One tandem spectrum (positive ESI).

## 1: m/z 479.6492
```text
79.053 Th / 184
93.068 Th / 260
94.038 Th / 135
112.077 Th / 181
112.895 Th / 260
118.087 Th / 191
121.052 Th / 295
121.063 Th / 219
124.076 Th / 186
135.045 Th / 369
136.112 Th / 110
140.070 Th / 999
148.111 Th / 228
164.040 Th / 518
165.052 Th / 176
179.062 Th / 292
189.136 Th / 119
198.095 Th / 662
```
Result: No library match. Formula: undetermined. Small ions: 140.070 C7H10NO2+, 136.112 C9H14N+, 118.087 C5H12NO2+. Retention time: 208 s.

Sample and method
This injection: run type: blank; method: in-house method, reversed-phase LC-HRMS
